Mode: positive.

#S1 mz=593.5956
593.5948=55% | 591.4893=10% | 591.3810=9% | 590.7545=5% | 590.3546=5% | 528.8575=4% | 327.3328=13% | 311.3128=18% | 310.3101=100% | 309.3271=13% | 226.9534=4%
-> Tentatively CCCCCCCCCCCCCCCCCC(=O)NCCNC(=O)CCCCCCCCCCCCCCCCC or a related isomer (C38H76N2O2, [M+H]+). A better scan would help confirm this. Confidence 0.62. tR 651 s.
Chance of each structure for C38H76N2O2 [M+H]+: CCCCCCCCCCCCCCCCCC(=O)NCCNC(=O)CCCCCCCCCCCCCCCCC, p=62%; CC(C)CCCCCCCCCCCCCCC(=O)NCCNC(=O)CCCCCCCCCCCCCCC(C)C, p=7%; something else, p=31%

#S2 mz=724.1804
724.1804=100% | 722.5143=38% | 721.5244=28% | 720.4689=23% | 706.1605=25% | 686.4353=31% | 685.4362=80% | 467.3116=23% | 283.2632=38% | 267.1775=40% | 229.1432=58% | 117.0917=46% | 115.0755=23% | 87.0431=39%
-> Fragments with one fitting formula: 117.0917 C6H13O2+, 115.0755 C6H11O2+, 87.0431 C4H7O2+. No confident formula. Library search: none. tR 645 s.

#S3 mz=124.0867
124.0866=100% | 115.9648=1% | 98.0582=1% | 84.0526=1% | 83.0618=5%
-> Best ion formula, uncertain: C6H10N3+. tR 660 s.

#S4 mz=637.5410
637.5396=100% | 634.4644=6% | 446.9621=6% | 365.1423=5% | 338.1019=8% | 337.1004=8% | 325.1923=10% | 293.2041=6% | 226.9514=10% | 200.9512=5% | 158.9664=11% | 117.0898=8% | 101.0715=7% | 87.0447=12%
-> Likely inorganic or metal-containing ion. A better scan would help confirm this. Confidence 0.77. tR 659 s.

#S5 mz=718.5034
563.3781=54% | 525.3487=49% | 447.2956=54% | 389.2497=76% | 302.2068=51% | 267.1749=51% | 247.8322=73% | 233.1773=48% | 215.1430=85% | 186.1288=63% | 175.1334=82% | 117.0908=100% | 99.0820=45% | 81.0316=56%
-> No confident formula. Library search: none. tR 651 s.

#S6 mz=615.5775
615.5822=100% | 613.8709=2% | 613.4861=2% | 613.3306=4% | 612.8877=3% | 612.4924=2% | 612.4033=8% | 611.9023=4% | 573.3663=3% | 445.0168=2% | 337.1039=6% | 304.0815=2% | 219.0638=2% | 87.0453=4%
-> Best ion formula, uncertain: C38H76N2NaO2+. This ion alone may not settle the call. tR 648 s.

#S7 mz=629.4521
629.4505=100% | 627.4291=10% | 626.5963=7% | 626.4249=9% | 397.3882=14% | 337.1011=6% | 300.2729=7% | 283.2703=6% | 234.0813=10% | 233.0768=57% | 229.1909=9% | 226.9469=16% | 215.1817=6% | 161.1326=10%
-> Best ion formula, uncertain: C37H61N2O6+. A better scan would help confirm this. tR 645 s.

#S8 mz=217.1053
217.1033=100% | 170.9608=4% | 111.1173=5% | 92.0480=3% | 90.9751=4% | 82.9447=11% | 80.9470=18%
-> Likely inorganic or metal-containing ion. Confidence 0.80. tR 659 s.

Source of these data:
Species: Homo sapiens
Instrument: maXis
Material: feces
Dataset: Danone fermentation study
